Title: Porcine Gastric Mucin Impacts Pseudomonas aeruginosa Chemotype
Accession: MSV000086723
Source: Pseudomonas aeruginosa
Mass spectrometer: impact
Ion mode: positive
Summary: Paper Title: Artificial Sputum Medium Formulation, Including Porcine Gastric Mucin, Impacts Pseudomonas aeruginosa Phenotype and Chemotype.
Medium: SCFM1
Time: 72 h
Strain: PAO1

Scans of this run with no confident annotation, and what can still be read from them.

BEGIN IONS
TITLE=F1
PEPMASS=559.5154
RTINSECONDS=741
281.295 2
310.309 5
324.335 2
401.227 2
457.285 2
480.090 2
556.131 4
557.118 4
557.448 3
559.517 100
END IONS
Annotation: Composition C34H68N2NaO2+; not identified further. Another ion of the same compound would help confirm this.

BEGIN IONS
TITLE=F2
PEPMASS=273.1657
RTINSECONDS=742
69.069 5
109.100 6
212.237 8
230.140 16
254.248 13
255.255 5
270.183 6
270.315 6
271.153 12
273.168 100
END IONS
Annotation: By mass alone: 69.069 C5H9+.

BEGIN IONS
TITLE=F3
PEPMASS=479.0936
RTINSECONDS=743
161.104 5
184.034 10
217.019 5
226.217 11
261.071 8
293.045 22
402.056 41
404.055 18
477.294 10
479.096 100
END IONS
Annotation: C30H23S3+; most likely C30H23S3 as [M]+. No structure assigned. Class: Thioethers. This scan alone may not settle the call. (p = 0.87).
Ranked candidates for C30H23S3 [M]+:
  phenyl-bis(4-phenylsulfanylphenyl)sulfanium, c1ccc(Sc2ccc([S+](c3ccccc3)c3ccc(Sc4ccccc4)cc3)cc2)cc1 (41%)
  c1ccc(Sc2ccc(Sc3ccc([S+](c4ccccc4)c4ccccc4)cc3)cc2)cc1 (8%)
  something else (51%)
Peak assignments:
  m/z 184.034 C12H8S+•
  m/z 261.071 C18H13S+
  m/z 293.045 C18H13S2+ loss of C12H10S
  m/z 402.056 C24H18S3+•
  m/z 479.096 C30H23S3+ (precursor)

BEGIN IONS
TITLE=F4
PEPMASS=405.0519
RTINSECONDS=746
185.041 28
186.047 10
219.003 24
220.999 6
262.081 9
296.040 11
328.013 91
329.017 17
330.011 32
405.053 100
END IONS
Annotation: C24H18ClS2+; most likely C24H18ClS2 as [M]+. No structure assigned. (p = 0.86).
Ranked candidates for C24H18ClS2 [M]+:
  Clc1ccc(Sc2ccc([S+](c3ccccc3)c3ccccc3)cc2)cc1 (in silico) (18%)
  (4-chlorophenyl)-phenyl-(4-phenylsulfanylphenyl)sulfanium, Clc1ccc([S+](c2ccccc2)c2ccc(Sc3ccccc3)cc2)cc1 (8%)
  something else (74%)
Peak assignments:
  m/z 185.041 C12H9S+
  m/z 219.003 C12H8ClS+ loss of C12H10S
  m/z 262.081 C18H14S+•
  m/z 296.040 C18H13ClS+•
  m/z 328.013 C18H13ClS2+•
  m/z 405.053 C24H18ClS2+ (precursor)

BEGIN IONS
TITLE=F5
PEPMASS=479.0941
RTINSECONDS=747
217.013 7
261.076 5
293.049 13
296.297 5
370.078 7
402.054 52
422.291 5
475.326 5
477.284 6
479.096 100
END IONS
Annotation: C30H23S3+; most likely C30H23S3 as [M]+. No structure assigned. Class: Thioethers. This scan alone may not settle the call. (p = 0.87).
Ranked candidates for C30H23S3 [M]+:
  phenyl-bis(4-phenylsulfanylphenyl)sulfanium, c1ccc(Sc2ccc([S+](c3ccccc3)c3ccc(Sc4ccccc4)cc3)cc2)cc1 (41%)
  c1ccc(Sc2ccc(Sc3ccc([S+](c4ccccc4)c4ccccc4)cc3)cc2)cc1 (8%)
  something else (51%)
Peak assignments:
  m/z 217.013 C12H9S2+
  m/z 370.078 C27H14S+•
  m/z 479.096 C30H23S3+ (precursor)

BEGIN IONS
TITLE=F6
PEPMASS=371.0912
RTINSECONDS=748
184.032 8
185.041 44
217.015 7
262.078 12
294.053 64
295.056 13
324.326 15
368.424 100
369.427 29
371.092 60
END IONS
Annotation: Ion formula probably C24H19S2+.

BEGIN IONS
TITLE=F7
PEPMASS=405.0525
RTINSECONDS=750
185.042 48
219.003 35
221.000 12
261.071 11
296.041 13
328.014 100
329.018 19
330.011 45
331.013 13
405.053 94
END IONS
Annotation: C24H18ClS2+; most likely C24H18ClS2 as [M]+. No structure assigned. (p = 0.87).
Ranked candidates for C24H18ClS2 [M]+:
  Clc1ccc(Sc2ccc([S+](c3ccccc3)c3ccccc3)cc2)cc1 (in silico) (18%)
  (4-chlorophenyl)-phenyl-(4-phenylsulfanylphenyl)sulfanium, Clc1ccc([S+](c2ccccc2)c2ccc(Sc3ccccc3)cc2)cc1 (8%)
  something else (74%)
Peak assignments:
  m/z 185.042 C12H9S+
  m/z 219.003 C12H8ClS+ loss of C12H10S
  m/z 261.071 C18H13S+ loss of C6H5ClS
  m/z 296.041 C18H13ClS+•
  m/z 328.014 C18H13ClS2+•
  m/z 405.053 C24H18ClS2+ (precursor)

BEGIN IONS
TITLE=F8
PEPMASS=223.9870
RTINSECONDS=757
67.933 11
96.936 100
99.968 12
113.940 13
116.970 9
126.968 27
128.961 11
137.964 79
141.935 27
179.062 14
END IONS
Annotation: Likely inorganic or metal-containing ion. (p = 0.80)

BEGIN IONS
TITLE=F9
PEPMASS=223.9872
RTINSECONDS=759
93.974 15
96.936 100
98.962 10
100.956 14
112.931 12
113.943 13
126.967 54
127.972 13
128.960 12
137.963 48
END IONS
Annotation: Likely inorganic or metal-containing ion. (p = 0.80)

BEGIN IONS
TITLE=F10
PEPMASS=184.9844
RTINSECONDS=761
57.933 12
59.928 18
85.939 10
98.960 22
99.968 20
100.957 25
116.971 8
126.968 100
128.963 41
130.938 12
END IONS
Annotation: Likely inorganic or metal-containing ion. (p = 0.80)

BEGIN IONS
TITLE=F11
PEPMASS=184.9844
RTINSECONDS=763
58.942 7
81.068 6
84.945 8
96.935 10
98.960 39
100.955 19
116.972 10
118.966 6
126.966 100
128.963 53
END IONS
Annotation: Likely inorganic or metal-containing ion. (p = 0.80)

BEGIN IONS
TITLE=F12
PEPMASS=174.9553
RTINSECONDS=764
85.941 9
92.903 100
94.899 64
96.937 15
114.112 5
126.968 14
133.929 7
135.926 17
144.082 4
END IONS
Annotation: Likely inorganic or metal-containing ion. (p = 0.80)

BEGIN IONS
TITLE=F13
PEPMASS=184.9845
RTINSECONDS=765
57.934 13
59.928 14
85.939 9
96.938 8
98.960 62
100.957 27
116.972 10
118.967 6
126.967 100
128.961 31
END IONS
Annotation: Likely inorganic or metal-containing ion. (p = 0.80)

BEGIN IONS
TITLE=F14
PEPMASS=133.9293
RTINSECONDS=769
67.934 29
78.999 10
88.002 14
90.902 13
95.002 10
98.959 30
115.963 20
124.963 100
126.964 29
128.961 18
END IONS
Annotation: Likely inorganic or metal-containing ion. (p = 0.65)

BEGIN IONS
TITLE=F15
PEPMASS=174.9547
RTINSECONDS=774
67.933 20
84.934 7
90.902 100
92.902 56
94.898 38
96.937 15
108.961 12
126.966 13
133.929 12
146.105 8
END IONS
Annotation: Likely inorganic or metal-containing ion. (p = 0.80)

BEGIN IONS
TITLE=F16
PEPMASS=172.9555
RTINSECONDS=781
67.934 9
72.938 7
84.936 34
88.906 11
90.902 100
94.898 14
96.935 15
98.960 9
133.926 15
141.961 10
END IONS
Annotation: Likely inorganic or metal-containing ion. (p = 0.65)

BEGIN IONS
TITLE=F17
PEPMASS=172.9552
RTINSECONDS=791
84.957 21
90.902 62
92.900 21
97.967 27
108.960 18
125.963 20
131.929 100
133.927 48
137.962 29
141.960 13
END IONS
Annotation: Likely inorganic or metal-containing ion. (p = 0.80)

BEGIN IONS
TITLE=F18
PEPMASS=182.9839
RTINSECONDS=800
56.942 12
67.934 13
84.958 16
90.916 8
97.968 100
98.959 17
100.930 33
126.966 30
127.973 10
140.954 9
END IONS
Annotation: Likely inorganic or metal-containing ion. (p = 0.80)

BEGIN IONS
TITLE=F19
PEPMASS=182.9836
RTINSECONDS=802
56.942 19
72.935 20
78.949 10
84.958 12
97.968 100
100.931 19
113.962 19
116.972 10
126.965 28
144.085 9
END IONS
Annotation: Likely inorganic or metal-containing ion. (p = 0.65)
